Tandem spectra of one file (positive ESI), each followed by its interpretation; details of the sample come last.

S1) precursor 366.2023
# s [20-100%]
84.0798 [C5H10N+] 86.0965 [C5H12N+] 110.0704 [C5H8N3+] 120.0797 129.1017 [C6H13N2O+] 136.0750 [C8H10NO+]
# m [5-20%]
70.0668 72.0810 [C4H10N+] 84.0437 [C4H6NO+] 101.0684 111.0730 116.0697 [C5H10NO2+] 121.0836 130.0855 [C6H12NO2+] 141.0657 [C6H9N2O2+] 146.0961 [C10H12N+] 147.1127 [C6H15N2O2+] 157.1328 [C8H17N2O+] 159.0754 [C6H11N2O3+] 159.0929 173.1308 [C13H17+ (loss of C5H11N3O5)] 175.1172 176.1093 187.1429 [C9H19N2O2+ (loss of C9H9NO3)] 190.0850 [C11H12NO2+ (loss of C7H16N2O3)] 200.0703 [C12H10NO2+ (loss of C6H18N2O3)] 200.1385 [C9H18N3O2+ (loss of C9H10O3)] 201.0894 [C13H13O2+ (loss of C5H15N3O3)] 201.1236 [C9H17N2O3+ (loss of C9H11NO2)] 207.1167 [C16H15+ (loss of C2H13N3O5)] 219.1445 223.0804 254.1129 [C11H16N3O4+ (loss of C7H12O)] 255.1418 323.1964 [C17H27N2O4+ (loss of HNCO)] 366.2062
ID: Ion C18H28N3O5+, likely [M+H]+ of C18H27N3O5; structure open. Class: Polypeptides. Estimated probability 0.95. RT = 2.2 min.
Chance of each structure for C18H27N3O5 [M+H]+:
- Leu-Phe-Ser, CC(C)CC(N)C(=O)NC(Cc1ccccc1)C(=O)NC(CO)C(=O)O: 15%
- Leu-Ser-Phe, CC(C)CC(N)C(=O)NC(CO)C(=O)NC(Cc1ccccc1)C(=O)O: 4%
- none of these: 81%

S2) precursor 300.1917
# s [20-100%]
70.0653 [C4H8N+] 84.0794 [C5H10N+] 86.0956 [C5H12N+] 110.0702 [C5H8N3+ (loss of C9H18O4)] 116.0699 [C5H10NO2+ (loss of C9H16N2O2)] 120.0799 157.1328 [C8H17N2O+ (loss of C6H9NO3)] 171.1116 [C8H15N2O2+ (loss of C6H11NO2)]
# m [5-20%]
72.0792 87.0452 91.0544 [C7H7+] 94.0637 [C6H8N+] 102.0519 110.0958 [C7H12N+ (loss of C7H14N2O4)] 124.0759 [C7H10NO+ (loss of C7H16N2O3)] 129.0994 130.0651 [C9H8N+ (loss of C5H18N2O4)] 130.0865 [C6H12NO2+ (loss of C8H14N2O2)] 136.0791 137.0709 [C7H9N2O+ (loss of C7H17NO3)] 152.0690 [C8H10NO2+ (loss of C6H16N2O2)] 153.1032 154.0989 154.1219 [C9H16NO+ (loss of C5H10N2O3)] 158.0891 158.1390 159.0911 [C10H11N2+ (loss of C4H15NO4)] 160.0753 [C10H10NO+ (loss of C4H16N2O3)] 164.0804 [C8H10N3O+ (loss of C6H16O3)] 175.0889 181.1086 [C10H15NO2+•] 182.0886 192.1103 211.1186 [C11H17NO3+•] 225.0953 281.1595
ID: Best ion formula, uncertain: C14H26N3O4+. This scan alone may not settle the call. Estimated probability 0.78. RT = 2.0 min.
Chance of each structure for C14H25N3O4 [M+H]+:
- Leu-Ala-Pro, CC(C)CC(N)C(=O)NC(C)C(=O)N1CCCC1C(=O)O: 16%
- Ala-Ile-Pro, CCC(C)C(NC(=O)C(C)N)C(=O)N1CCCC1C(=O)O: 10%
- Ile-Ala-Pro, CCC(C)C(N)C(=O)NC(C)C(=O)N1CCCC1C(=O)O: 8%
- Ala-Leu-Pro, CC(C)CC(NC(=O)C(C)N)C(=O)N1CCCC1C(=O)O: 6%
- none of these: 60%

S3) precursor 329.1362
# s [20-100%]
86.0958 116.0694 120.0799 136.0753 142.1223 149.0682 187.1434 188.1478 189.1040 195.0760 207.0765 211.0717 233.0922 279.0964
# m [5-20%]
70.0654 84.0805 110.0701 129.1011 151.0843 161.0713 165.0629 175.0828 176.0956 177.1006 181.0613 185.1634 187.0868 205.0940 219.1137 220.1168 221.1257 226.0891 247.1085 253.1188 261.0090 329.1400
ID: Reads as calcium adduct ion (CaC10H27NO8+). Estimated probability 0.52. RT = 2.0 min

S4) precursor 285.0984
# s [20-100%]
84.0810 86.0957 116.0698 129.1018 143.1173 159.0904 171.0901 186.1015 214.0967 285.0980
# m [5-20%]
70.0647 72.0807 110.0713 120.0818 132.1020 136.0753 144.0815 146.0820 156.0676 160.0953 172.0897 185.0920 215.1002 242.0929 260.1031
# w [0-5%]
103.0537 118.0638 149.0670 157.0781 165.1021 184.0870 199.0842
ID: Best ion formula, uncertain: C14H13N4O3+. RT = 2.3 min

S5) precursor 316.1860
# s [20-100%]
86.0956 [C5H12N+] 116.0702 [C5H10NO2+] 173.1274 [C8H17N2O2+ (loss of C6H9NO3)]
# m [5-20%]
70.0652 [C4H8N+] 72.0806 [C4H10N+] 74.0598 [C3H8NO+] 84.0461 84.0797 [C5H10N+] 104.0538 105.0328 [C7H5O+] 105.0700 [C8H9+] 107.0473 110.0709 [C5H8N3+] 112.0885 115.0844 125.0719 128.1068 [C7H14NO+ (loss of C7H12N2O4)] 129.1012 [C6H13N2O+ (loss of C8H13NO4)] 130.0854 [C6H12NO2+ (loss of C8H14N2O3)] 132.0784 136.0766 143.1175 [C7H15N2O+ (loss of C7H11NO4)] 146.0594 [C9H8NO+ (loss of C5H18N2O4)] 149.0627 150.0761 [C5H12NO4+ (loss of C9H14N2O)] 171.1478 [C9H19N2O+ (loss of C5H7NO4)] 174.1303 185.1008 188.0699 [C11H10NO2+ (loss of C3H16N2O3)] 192.1243 [C11H16N2O+•] 199.1817 201.1217 [C9H17N2O3+ (loss of C5H9NO2)] 210.1070 [C6H16N3O5+ (loss of C8H10)] 269.1385 277.1282 314.1685
ID: Ion C14H26N3O5+, likely [M+H]+ of C14H25N3O5; structure open. Estimated probability 0.79. RT = 1.7 min

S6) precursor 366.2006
# s [20-100%]
102.0539 [C4H8NO2+] 120.0797 136.0751 [C8H10NO+]
# m [5-20%]
72.0800 [C4H10N+] 84.0447 [C4H6NO+] 84.0796 [C5H10N+] 86.0946 107.0511 110.0667 112.0755 [C6H10NO+] 116.0680 121.0846 129.1016 [C6H13N2O+] 130.0858 [C6H12NO2+] 139.0421 147.1134 155.0819 162.0564 166.0870 167.0862 172.1136 173.0912 [C7H13N2O3+ (loss of C11H15NO2)] 175.1128 185.0923 [C8H13N2O3+ (loss of C10H15NO2)] 195.0725 203.1026 [C8H15N2O4+ (loss of C10H13NO)] 219.1494 [C13H19N2O+ (loss of C5H9NO4)] 226.1182 [C10H16N3O3+ (loss of C8H12O2)] 249.1241 320.2002 364.1414
# w [0-5%]
174.0887 176.0785 192.0661 277.1153 [C14H17N2O4+ (loss of C4H11NO)] 346.1752
ID: Ion C18H28N3O5+, likely [M+H]+ of C18H27N3O5; structure open. This scan alone may not settle the call. Estimated probability 0.86. RT = 1.8 min

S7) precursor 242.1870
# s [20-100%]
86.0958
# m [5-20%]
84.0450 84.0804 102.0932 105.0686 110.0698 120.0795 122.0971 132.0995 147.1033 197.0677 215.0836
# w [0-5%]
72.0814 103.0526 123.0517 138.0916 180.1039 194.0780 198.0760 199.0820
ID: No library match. Ranked ion formulas (unconfirmed): C12H24N3O2+, score 0.09. Low-mass fragments fit 105.0686 C8H9+, 86.0958 C5H12N+, 84.0804 C5H10N+, 84.0450 C4H6NO+. RT = 2.1 min

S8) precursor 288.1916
# s [20-100%]
72.0807 [C4H10N+] 86.0966 [C5H12N+] 116.0705 [C5H10NO2+ (loss of C8H16N2O2)] 129.1017 [C6H13N2O+ (loss of C7H13NO3)] 143.1174 [C7H15N2O+ (loss of C6H11NO3)]
# m [5-20%]
70.0657 [C4H8N+] 84.0452 84.0791 87.0991 110.0704 [C5H8N3+ (loss of C8H18O4)] 120.0807 130.1028 144.1211 156.0774 159.0904 [C10H11N2+ (loss of C3H15NO4)] 171.0906 [C11H11N2+ (loss of C2H15NO4)] 187.1043 197.0903 215.0986 286.1038
# w [0-5%]
91.0559 130.0655 [C9H8N+ (loss of C4H18N2O4)] 130.0881 136.0878 141.1032 157.0703 160.0958 171.0788 173.1272 [C8H17N2O2+ (loss of C5H9NO2)] 217.1147
ID: Ion C13H26N3O4+, likely [M+H]+ of C13H25N3O4; structure open. This scan alone may not settle the call. Estimated probability 0.83. RT = 2.0 min.
Chance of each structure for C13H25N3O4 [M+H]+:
- Gly-Ile-Val, CCC(C)C(NC(=O)CN)C(=O)NC(C(=O)O)C(C)C: 33%
- Gly-Leu-Val, CC(C)CC(NC(=O)CN)C(=O)NC(C(=O)O)C(C)C: 13%
- Ile-Gly-Val, CCC(C)C(N)C(=O)NCC(=O)NC(C(=O)O)C(C)C: 5%
- none of these: 49%

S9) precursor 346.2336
# s [20-100%]
84.0807 [C5H10N+] 86.0960 [C5H12N+] 114.0905 [C6H12NO+] 116.0701 [C5H10NO2+] 141.1030 155.1181 [C8H15N2O+ (loss of C8H17NO4)] 199.1798 [C11H23N2O+ (loss of C5H9NO4)] 200.1396 201.1234 [C9H17N2O3+ (loss of C7H15NO2)]
# m [5-20%]
70.0651 [C4H8N+] 72.0803 [C4H10N+] 84.0452 87.0554 [C3H7N2O+] 87.1007 98.0239 [C4H4NO2+] 104.0522 110.0713 [C5H8N3+] 115.0951 118.0833 123.0459 129.0996 130.0519 [C8H6N2+•] 136.0741 [C8H10NO+] 137.0779 142.1021 156.1034 158.0937 159.0909 [C10H11N2+ (loss of C6H21NO5)] 163.0743 [C10H11O2+ (loss of C6H21N3O3)] 167.0805 [C8H11N2O2+ (loss of C8H21NO3)] 183.1137 187.1427 [C9H19N2O2+ (loss of C7H13NO3)] 200.0681 203.1262 215.1356 344.1567
ID: Ion C16H32N3O5+, likely [M+H]+ of C16H31N3O5; structure open. This scan alone may not settle the call. Estimated probability 0.70. RT = 1.8 min

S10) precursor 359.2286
# s [20-100%]
84.0440 [C4H6NO+] 86.0961 [C5H12N+] 102.0540 [C4H8NO2+] 116.0692 [C5H10NO2+] 129.0656 [C5H9N2O2+] 129.1018 [C6H13N2O+] 138.0907 [C8H12NO+] 182.1285 [C9H16N3O+ (loss of C7H15NO4)] 183.1121 [C9H15N2O2+ (loss of C7H16N2O3)] 196.1441 [C10H18N3O+ (loss of C6H13NO4)] 197.1280 [C10H17N2O2+ (loss of C6H14N2O3)] 200.1380 [C9H18N3O2+ (loss of C7H13NO3)] 201.1223 [C9H17N2O3+ (loss of C7H14N2O2)] 215.1388 [C10H19N2O3+ (loss of C6H12N2O2)]
# m [5-20%]
70.0663 72.0807 [C4H10N+] 83.0607 [C4H7N2+] 101.0705 [C4H9N2O+] 110.0685 118.0856 [C5H12NO2+] 120.0809 132.1003 136.0740 141.0666 152.1054 [C9H14NO+] 155.1176 [C8H15N2O+] 156.1001 169.1340 170.1167 [C9H16NO2+ (loss of C7H15N3O3)] 184.1129 198.1303 210.1188 214.1546 [C10H20N3O2+ (loss of C6H11NO3)] 216.1419 341.2240 357.2188
ID: [M+H]+ of C16H30N4O5; a weak lead is Gln-Val-Leu, CC(C)CC(NC(=O)C(NC(=O)C(N)CCC(N)=O)C(C)C)C(=O)O or something close to it. Estimated probability 0.51. RT = 2.1 min.
Chance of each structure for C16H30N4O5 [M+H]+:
- Gln-Val-Leu, CC(C)CC(NC(=O)C(NC(=O)C(N)CCC(N)=O)C(C)C)C(=O)O: 33%
- Gln-Val-Ile, CCC(C)C(NC(=O)C(NC(=O)C(N)CCC(N)=O)C(C)C)C(=O)O: 12%
- none of these: 55%

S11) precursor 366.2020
# s [20-100%]
84.0802 [C5H10N+] 86.0956 [C5H12N+] 110.0695 120.0796 129.1015 [C6H13N2O+] 136.0746 [C8H10NO+]
# m [5-20%]
70.0655 [C4H8N+] 72.0804 [C4H10N+] 74.0606 [C3H8NO+] 102.0578 104.0519 116.0678 121.0848 127.0377 [C6H7O3+] 128.0677 130.0877 138.0916 [C8H12NO+] 143.1177 [C7H15N2O+] 156.1039 157.1050 158.0931 175.1196 176.0748 180.1037 187.1428 [C9H19N2O2+ (loss of C9H9NO3)] 189.1023 [C11H13N2O+ (loss of C7H15NO4)] 191.0835 [C15H11+ (loss of C3H17N3O5)] 192.0704 192.1036 201.1235 [C9H17N2O3+ (loss of C9H11NO2)] 210.1167 219.1482 [C13H19N2O+ (loss of C5H9NO4)] 254.1642 [C16H20N3+ (loss of C2H8O5)] 255.1423 277.1943 323.1980
ID: Ion C18H28N3O5+, likely [M+H]+ of C18H27N3O5; structure open. Class: Polypeptides. Estimated probability 0.93. RT = 2.1 min.
Chance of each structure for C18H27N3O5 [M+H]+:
- Leu-Phe-Ser, CC(C)CC(N)C(=O)NC(Cc1ccccc1)C(=O)NC(CO)C(=O)O: 15%
- Leu-Ser-Phe, CC(C)CC(N)C(=O)NC(CO)C(=O)NC(Cc1ccccc1)C(=O)O: 4%
- none of these: 81%

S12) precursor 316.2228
# s [20-100%]
72.0809 [C4H10N+] 84.0810 [C5H10N+] 86.0956 [C5H12N+] 116.0705 [C5H10NO2+] 159.1129 [C7H15N2O2+ (loss of C8H15NO2)] 171.1485 [C9H19N2O+ (loss of C6H11NO3)] 173.1287 [C8H17N2O2+ (loss of C7H13NO2)] 259.1182 277.1294
# m [5-20%]
70.0655 [C4H8N+] 87.0996 102.0905 [C5H12NO+] 107.0494 [C7H7O+] 110.0711 [C5H8N3+] 113.0717 114.0923 118.0848 [C5H12NO2+ (loss of C10H18N2O2)] 120.0799 128.1061 [C7H14NO+ (loss of C8H16N2O3)] 129.0664 129.1013 [C6H13N2O+ (loss of C9H17NO3)] 130.0645 [C9H8N+ (loss of C6H22N2O4)] 149.0600 [C9H9O2+ (loss of C6H21N3O2)] 150.0764 [C5H12NO4+ (loss of C10H18N2)] 151.0786 172.1144 175.1167 186.0883 187.0912 188.0680 192.1245 203.1389 [C9H19N2O3+ (loss of C6H11NO)] 210.1320 217.1535 [C10H21N2O3+ (loss of C5H9NO)] 231.0768 302.1308
ID: Best ion formula, uncertain: C15H30N3O4+. Estimated probability 0.65. RT = 2.0 min

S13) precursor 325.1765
# s [20-100%]
86.0960 [C5H12N+] 116.0702 [C5H10NO2+] 120.0800 207.1120 [C11H15N2O2+ (loss of C5H10O3)] 325.1758 [C16H25N2O5+ (precursor)]
# m [5-20%]
70.0648 [C4H8N+] 72.0807 [C4H10N+] 84.0460 84.0813 [C5H10N+] 101.0593 [C5H9O2+] 107.0550 108.0442 [C6H6NO+] 110.0700 126.0551 [C6H8NO2+ (loss of C10H17NO3)] 129.1018 [C6H13N2O+ (loss of C10H12O4)] 130.0860 [C6H12NO2+ (loss of C10H13NO3)] 136.0733 137.0683 148.0599 [C5H10NO4+ (loss of C11H15NO)] 149.0687 159.0914 [C10H11N2+ (loss of C6H14O5)] 161.0701 [C9H9N2O+ (loss of C7H16O4)] 176.0931 185.1649 [C10H21N2O+ (loss of C6H4O4)] 187.0850 189.1013 [C11H13N2O+ (loss of C5H12O4)] 192.1046 194.1182 207.0739 208.1163 210.1101 [C11H16NO3+ (loss of C5H9NO2)] 211.0720 220.1184 [C12H16N2O2+•] 225.1223 [C11H17N2O3+ (loss of C5H8O2)] 233.0925 279.0977
ID: Best ion formula, uncertain: C16H25N2O5+. This scan alone may not settle the call. Estimated probability 0.73. RT = 2.1 min

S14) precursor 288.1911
# s [20-100%]
84.0811 [C5H10N+] 86.0961 [C5H12N+] 116.0696 [C5H10NO2+ (loss of C8H16N2O2)] 129.1015 [C6H13N2O+ (loss of C7H13NO3)] 143.1171 [C7H15N2O+ (loss of C6H11NO3)]
# m [5-20%]
70.0647 [C4H8N+] 72.0807 [C4H10N+] 87.0962 110.0698 [C5H8N3+ (loss of C8H18O4)] 112.0744 [C6H10NO+ (loss of C7H16N2O3)] 117.0736 128.1056 [C7H14NO+ (loss of C6H12N2O3)] 130.1030 132.0990 136.0743 [C8H10NO+ (loss of C5H16N2O3)] 142.1593 [C9H20N+ (loss of C4H6N2O4)] 144.0779 144.1195 147.1136 152.0673 156.0758 [C6H10N3O2+ (loss of C7H16O2)] 159.0907 [C10H11N2+ (loss of C3H15NO4)] 168.0813 172.0929 187.1075 [C8H15N2O3+ (loss of C5H11NO)] 215.1006 [C9H15N2O4+ (loss of C4H11N)] 286.1052
# w [0-5%]
82.0671 91.0522 147.0812 157.0986 188.1035 223.0710 226.0840 233.1075 276.1655
ID: Best ion formula, uncertain: C13H26N3O4+. Estimated probability 0.78. RT = 2.0 min

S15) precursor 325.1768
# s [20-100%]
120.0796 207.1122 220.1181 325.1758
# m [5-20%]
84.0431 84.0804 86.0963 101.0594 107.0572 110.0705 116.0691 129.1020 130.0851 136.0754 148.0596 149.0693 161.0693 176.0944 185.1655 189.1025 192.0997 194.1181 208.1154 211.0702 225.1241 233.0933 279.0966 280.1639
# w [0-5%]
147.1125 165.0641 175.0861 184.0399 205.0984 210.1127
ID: Reads as calcium adduct ion (CaC12H31NO6+). Estimated probability 0.54. RT = 2.1 min

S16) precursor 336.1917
# s [20-100%]
120.0800 129.1016 [C6H13N2O+] 130.0642 [C9H8N+] 146.0585 [C9H8NO+ (loss of C8H18N2O3)] 159.0905 [C10H11N2+ (loss of C7H15NO4)] 188.0703 [C11H10NO2+ (loss of C6H16N2O2)]
# m [5-20%]
84.0448 [C4H6NO+] 84.0815 86.0959 [C5H12N+] 91.0534 [C7H7+] 102.0527 106.0640 [C7H8N+] 110.0698 [C5H8N3+] 121.0817 125.0693 [C6H9N2O+] 130.0854 [C6H12NO2+] 132.0807 [C9H10N+] 136.0750 [C8H10NO+] 142.0842 143.0708 144.0775 147.0638 160.0840 166.0880 170.0592 [C11H8NO+ (loss of C6H18N2O3)] 172.1160 178.0851 [C10H12NO2+ (loss of C7H14N2O2)] 189.0730 219.1517 234.1206 270.1207 [C15H16N3O2+ (loss of C2H10O2)] 290.1383 [C16H20NO4+ (loss of CH6N2)] 316.1192
# w [0-5%]
109.0644 [C7H9O+] 118.0888 148.1128
ID: Ion C17H26N3O4+, likely [M+H]+ of C17H25N3O4; structure open. This scan alone may not settle the call. Estimated probability 0.91. RT = 1.9 min.
Chance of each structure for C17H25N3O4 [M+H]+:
- Phe-Ala-Val, CC(NC(=O)C(N)Cc1ccccc1)C(=O)NC(C(=O)O)C(C)C: 7%
- CC(=O)NC(Cc1ccccc1)C(=O)NC(CCCCN)C(=O)O: 3%
- none of these: 90%

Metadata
Source: Homo sapiens
Acquired on: maXis
Preparation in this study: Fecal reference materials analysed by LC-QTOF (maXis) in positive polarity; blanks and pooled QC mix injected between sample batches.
Material: homogenized human fecal material
Method: positive polarity, maXis Q-TOF
Title: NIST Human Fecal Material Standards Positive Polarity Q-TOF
